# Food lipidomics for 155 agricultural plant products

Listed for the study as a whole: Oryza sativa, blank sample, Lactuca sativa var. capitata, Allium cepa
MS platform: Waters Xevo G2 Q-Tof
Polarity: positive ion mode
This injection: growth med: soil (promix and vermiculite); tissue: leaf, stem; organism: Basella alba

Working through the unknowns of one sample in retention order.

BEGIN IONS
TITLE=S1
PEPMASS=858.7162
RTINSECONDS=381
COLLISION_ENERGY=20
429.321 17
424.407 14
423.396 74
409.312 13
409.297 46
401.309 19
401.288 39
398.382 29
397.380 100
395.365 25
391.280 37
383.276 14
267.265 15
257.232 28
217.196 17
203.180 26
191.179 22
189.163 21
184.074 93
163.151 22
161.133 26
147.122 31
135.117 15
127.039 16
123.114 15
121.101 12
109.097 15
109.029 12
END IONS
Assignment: Small ions: 161.133 C12H17+, 135.117 C10H15+, 109.029 C6H5O2+. No confident formula. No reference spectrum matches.

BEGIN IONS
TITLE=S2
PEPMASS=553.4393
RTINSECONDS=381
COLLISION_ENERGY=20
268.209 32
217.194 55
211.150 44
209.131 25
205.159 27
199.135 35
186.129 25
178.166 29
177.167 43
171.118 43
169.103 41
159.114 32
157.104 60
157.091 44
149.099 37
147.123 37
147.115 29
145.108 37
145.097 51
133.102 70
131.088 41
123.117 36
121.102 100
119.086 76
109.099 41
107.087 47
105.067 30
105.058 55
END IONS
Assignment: Best ion formula, uncertain: C40H57O+. Some main peaks are unassigned, so the spectrum may be mixed.

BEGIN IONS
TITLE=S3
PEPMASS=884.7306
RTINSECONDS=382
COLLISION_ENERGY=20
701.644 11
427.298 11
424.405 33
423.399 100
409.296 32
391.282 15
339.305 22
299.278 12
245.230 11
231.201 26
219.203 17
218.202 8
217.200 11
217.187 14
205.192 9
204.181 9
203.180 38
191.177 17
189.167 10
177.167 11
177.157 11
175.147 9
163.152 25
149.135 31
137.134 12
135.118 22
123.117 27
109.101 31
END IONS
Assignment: C55H98NO7+; most likely C55H94O7 as [M+NH4]+. No structure assigned. (p = 0.74).
Candidates for C55H94O7 [M+NH4]+, with the chance of each: CCCCCCC=CCC=CCCCCCCCCCC(=O)OCC1OC(OC2CCC3(C)C(=CCC4C3CCC3(C)C(C(C)CCC(C)C(C)C)CCC43)C2)C(O)C(O)C1O: 0.14; CCCCCCCCCC=CCCCCCCCCCC(=O)OCC1OC(OC2CCC3(C)C(=CCC4C3CCC3(C)C(C(C)C=CC(C)C(C)C)CCC43)C2)C(O)C(O)C1O: 0.12; CCCCCC=CCC=CCCCCCCCCCCCC(=O)OCC1OC(OC2CCC3(C)C(=CCC4C3CCC3(C)C(C(C)CCCC(C)C)CCC43)C2)C(O)C(O)C1O: 0.11; CCCCCCCC=CCC=CCCCCCCCC(=O)OCC1OC(OC2CCC3(C)C(=CCC4C3CCC3(C)C(C(C)CCC(CC)C(C)C)CCC43)C2)C(O)C(O)C1O: 0.10; C=CCOC1C(OC2CCC3(C)C(=CCC4C3CCC3(C)C(C(C)CCCC(C)C)CCC43)C2)OC(COC(=O)CCCCCCCCCCCCCCC)C2OC(C)(C)OC21: 0.06; none of these: 0.47
Fragment ions: 701.644: C46H85O4+; 427.298: C31H39O+; 423.399: C31H51+; 409.296: C24H41O5+; 391.282: C24H39O4+; 339.305: C25H39+; 203.180: C15H23+; 175.147: C13H19+; 135.118: C10H15+; 123.117: C9H15+; 109.101: C8H13+

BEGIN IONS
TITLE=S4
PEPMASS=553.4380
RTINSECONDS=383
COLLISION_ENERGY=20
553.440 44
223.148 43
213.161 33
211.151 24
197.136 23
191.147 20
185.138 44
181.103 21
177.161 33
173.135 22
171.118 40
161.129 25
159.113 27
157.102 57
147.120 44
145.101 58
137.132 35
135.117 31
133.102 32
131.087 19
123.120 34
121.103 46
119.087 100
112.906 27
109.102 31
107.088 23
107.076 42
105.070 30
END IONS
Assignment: Best ion formula, uncertain: C40H57O+.

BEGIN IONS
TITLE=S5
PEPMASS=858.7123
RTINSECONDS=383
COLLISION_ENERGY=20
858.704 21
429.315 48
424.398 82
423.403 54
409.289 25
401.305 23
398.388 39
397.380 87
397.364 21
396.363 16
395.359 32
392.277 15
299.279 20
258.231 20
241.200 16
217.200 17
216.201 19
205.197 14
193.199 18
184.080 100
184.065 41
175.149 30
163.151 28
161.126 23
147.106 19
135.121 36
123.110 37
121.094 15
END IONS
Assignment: Best ion formula, uncertain: C53H96NO7+. A better scan would help confirm this.

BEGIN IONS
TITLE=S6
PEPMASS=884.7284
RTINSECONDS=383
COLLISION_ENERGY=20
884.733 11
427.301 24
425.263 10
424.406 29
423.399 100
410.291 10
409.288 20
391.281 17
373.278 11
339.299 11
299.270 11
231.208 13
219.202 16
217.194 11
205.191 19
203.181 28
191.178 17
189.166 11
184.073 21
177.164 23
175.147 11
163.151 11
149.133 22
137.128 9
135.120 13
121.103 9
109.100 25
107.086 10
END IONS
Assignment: Best ion formula, uncertain: C55H98NO7+. (p = 0.58).
Fragment ions: 884.733: C55H98NO7+ (precursor); 427.301: C31H39O+; 423.399: C31H51+; 409.288: C31H37+; 217.194: C16H25+; 203.181: C15H23+; 191.178: C14H23+; 177.164: C13H21+; 149.133: C11H17+; 109.100: C8H13+; 107.086: C8H11+

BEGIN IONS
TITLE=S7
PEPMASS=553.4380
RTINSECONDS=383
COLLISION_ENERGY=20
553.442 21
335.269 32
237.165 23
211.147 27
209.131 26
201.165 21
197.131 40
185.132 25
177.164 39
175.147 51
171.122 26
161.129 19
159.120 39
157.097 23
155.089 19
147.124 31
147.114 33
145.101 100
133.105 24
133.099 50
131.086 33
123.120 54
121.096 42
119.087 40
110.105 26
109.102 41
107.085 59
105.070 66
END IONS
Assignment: Best ion formula, uncertain: C40H57O+. (p = 0.84).
Candidates for C40H56O [M+H]+, with the chance of each: beta-Cryptoxanthin, CC(C=CC=C(C)C=CC1=C(C)CCCC1(C)C)=CC=CC=C(C)C=CC=C(C)C=CC1=C(C)CC(O)CC1(C)C: 0.26; Rubixanthin, CC(C)=CCCC(C)=CC=CC(C)=CC=CC(C)=CC=CC=C(C)C=CC=C(C)C=CC1=C(C)CC(O)CC1(C)C: 0.13; Zeinoxanthin, CC(C=CC=C(C)C=CC1=C(C)CC(O)CC1(C)C)=CC=CC=C(C)C=CC=C(C)C=CC1C(C)=CCCC1(C)C: 0.10; Mutatochrome, CC(C=CC=C(C)C=CC1=C(C)CCCC1(C)C)=CC=CC=C(C)C=CC=C(C)C1C=C2C(C)(C)CCCC2(C)O1: 0.06; none of these: 0.45
Fragment ions: 553.442: C40H57O+ (precursor); 237.165: C18H21+; 211.147: C16H19+; 201.165: C15H21+; 185.132: C14H17+; 177.164: C13H21+; 175.147: C13H19+; 145.101: C11H13+; 131.086: C10H11+; 119.087: C9H11+; 109.102: C8H13+; 107.085: C8H11+; 105.070: C8H9+

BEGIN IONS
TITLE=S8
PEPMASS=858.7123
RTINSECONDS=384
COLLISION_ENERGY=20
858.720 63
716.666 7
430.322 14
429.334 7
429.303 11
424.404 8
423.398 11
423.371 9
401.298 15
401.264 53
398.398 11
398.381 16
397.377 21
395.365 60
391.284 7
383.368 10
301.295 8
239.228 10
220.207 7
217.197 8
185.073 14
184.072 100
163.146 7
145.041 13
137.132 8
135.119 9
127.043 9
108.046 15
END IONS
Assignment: Small ions: 137.132 C10H17+. No confident formula. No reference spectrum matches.

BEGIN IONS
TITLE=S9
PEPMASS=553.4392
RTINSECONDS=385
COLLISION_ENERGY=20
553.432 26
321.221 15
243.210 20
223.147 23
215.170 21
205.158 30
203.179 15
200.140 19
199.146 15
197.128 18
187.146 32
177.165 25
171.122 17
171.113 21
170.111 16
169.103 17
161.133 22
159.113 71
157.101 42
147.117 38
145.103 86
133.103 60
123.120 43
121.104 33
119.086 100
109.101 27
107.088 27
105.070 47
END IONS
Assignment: Best ion formula, uncertain: C40H57O+. Some main peaks are unassigned, so the spectrum may be mixed.

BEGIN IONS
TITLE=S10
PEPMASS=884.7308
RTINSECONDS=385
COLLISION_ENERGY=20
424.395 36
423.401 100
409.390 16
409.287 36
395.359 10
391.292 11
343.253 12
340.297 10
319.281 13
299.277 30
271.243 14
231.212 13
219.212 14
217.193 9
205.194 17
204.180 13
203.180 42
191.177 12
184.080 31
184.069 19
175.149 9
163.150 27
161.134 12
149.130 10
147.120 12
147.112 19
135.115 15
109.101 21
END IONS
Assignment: Best ion formula, uncertain: C55H98NO7+. A better scan would help confirm this. (p = 0.72).
Fragment ions: 424.395: C30H50N+; 423.401: C31H51+; 409.287: C31H37+; 271.243: C20H31+; 231.212: C17H27+; 219.212: C16H27+; 205.194: C15H25+; 203.180: C15H23+; 175.149: C13H19+; 109.101: C8H13+

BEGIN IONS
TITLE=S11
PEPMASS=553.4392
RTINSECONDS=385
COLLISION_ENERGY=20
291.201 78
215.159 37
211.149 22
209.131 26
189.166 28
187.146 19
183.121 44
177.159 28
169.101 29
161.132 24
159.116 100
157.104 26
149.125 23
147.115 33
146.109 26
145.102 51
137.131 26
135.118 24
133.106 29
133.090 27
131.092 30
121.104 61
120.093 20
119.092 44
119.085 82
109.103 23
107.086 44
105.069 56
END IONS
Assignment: Best ion formula, uncertain: C40H57O+. A better scan would help confirm this. Some main peaks are unassigned, so the spectrum may be mixed.

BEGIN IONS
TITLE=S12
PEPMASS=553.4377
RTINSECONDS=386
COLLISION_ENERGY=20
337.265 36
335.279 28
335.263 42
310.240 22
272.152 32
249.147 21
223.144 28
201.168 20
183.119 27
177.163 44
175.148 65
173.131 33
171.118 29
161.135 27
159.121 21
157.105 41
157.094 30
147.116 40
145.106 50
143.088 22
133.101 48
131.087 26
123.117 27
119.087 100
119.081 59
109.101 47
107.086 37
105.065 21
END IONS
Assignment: Best ion formula, uncertain: C40H57O+. A better scan would help confirm this. Some main peaks are unassigned, so the spectrum may be mixed.

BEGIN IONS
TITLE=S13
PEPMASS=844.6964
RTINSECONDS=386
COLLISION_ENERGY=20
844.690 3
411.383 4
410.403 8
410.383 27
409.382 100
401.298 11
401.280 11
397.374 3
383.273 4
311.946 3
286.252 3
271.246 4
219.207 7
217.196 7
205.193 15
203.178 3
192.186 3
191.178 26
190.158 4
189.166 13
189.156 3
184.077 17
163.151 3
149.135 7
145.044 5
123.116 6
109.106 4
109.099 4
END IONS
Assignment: [M+NH4]+ of C52H90O7; a weak lead is CCCCCCCCC=CCCCCCCCC(=O)OCC1OC(OC2CCC3(C)C(=CCC4C3CCC3(C)C(C(C)CCC(C)C(C)C)CCC43)C2)C(O)C(O)C1O or something close to it. A better scan would help confirm this. (p = 0.69).
Fragment ions: 411.383: C26H51O3+; 409.382: C30H49+; 217.196: C16H25+; 191.178: C14H23+; 190.158: C13H20N+; 184.077: C12H10NO+

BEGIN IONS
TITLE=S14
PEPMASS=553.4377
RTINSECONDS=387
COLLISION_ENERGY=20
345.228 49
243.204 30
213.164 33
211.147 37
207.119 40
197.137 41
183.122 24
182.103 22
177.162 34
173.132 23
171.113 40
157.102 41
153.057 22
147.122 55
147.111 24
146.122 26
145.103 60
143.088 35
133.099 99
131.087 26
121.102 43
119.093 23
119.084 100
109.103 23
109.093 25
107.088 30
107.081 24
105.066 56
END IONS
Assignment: Best ion formula, uncertain: C40H57O+. Some main peaks are unassigned, so the spectrum may be mixed.

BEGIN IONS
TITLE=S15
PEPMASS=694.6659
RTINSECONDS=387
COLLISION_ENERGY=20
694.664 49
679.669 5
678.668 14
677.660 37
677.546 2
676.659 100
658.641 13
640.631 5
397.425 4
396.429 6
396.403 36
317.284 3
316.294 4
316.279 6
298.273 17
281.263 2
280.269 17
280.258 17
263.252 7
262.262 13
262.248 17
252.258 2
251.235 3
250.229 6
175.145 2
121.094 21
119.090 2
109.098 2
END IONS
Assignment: Best ion formula, uncertain: C44H88NO4+. A better scan would help confirm this.

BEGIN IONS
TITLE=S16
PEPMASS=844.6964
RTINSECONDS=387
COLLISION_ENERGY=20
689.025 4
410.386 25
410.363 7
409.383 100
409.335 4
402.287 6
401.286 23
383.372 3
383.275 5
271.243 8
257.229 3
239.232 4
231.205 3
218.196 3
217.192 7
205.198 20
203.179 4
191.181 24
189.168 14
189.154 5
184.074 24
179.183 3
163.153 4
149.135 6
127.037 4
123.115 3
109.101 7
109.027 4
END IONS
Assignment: [M+NH4]+ of C52H90O7; a weak lead is CCCCCCCCC=CCCCCCCCC(=O)OCC1OC(OC2CCC3(C)C(=CCC4C3CCC3(C)C(C(C)CCC(C)C(C)C)CCC43)C2)C(O)C(O)C1O or something close to it. A better scan would help confirm this. (p = 0.69).
Fragment ions: 410.363: C25H48NO3+; 409.383: C30H49+; 401.286: C29H37O+; 383.275: C29H35+; 271.243: C20H31+; 203.179: C15H23+; 109.101: C8H13+

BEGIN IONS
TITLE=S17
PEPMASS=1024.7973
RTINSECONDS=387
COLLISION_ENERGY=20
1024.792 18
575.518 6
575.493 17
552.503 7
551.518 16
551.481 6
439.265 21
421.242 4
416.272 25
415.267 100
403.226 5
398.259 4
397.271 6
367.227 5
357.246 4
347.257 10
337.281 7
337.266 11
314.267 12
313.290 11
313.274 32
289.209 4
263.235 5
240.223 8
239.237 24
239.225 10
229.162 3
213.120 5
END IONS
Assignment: C59H110NO12+; most likely C59H106O12 as [M+NH4]+. No structure assigned. A better scan would help confirm this. (p = 0.91).
Candidates for C59H106O12 [M+NH4]+, with the chance of each: CCCCCC=CCC=CCCCCCCCC(=O)OCC(COC1OC(C(=O)O)C(O)C(O)C1OC(=O)CCCCCCCCCCCCCCC)OC(=O)CCCCCCCCCCCCCCC: 0.30; none of these: 0.70
Fragment ions: 1024.792: C59H110NO12+ (precursor); 439.265: C31H35O2+; 415.267: C22H39O7+; 403.226: C27H31O3+; 397.271: C26H37O3+; 367.227: C24H31O3+; 347.257: C22H35O3+; 314.267: C18H36NO3+; 313.290: C23H37+; 313.274: C19H37O3+; 263.235: C18H31O+; 239.237: C16H31O+

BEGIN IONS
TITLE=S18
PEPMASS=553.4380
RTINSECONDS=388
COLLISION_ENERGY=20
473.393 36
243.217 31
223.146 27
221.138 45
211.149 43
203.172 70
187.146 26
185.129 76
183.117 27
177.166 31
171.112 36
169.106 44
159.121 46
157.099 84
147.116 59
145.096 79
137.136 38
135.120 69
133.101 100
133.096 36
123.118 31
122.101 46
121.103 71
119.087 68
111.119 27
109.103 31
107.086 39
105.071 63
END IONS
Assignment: Best ion formula, uncertain: C40H57O+. Some main peaks are unassigned, so the spectrum may be mixed.

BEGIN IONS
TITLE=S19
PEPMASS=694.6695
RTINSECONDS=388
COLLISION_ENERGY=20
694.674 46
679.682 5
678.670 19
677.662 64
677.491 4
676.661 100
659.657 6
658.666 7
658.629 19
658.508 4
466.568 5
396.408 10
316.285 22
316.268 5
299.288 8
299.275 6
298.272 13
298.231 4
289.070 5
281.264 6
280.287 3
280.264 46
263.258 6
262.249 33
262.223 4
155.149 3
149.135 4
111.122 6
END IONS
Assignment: Best ion formula, uncertain: C44H88NO4+. A better scan would help confirm this. (p = 0.73).
Fragment ions: 694.674: C44H88NO4+ (precursor); 676.661: C44H86NO3+ (loss of H2O); 316.285: C18H38NO3+; 280.264: C18H34NO+
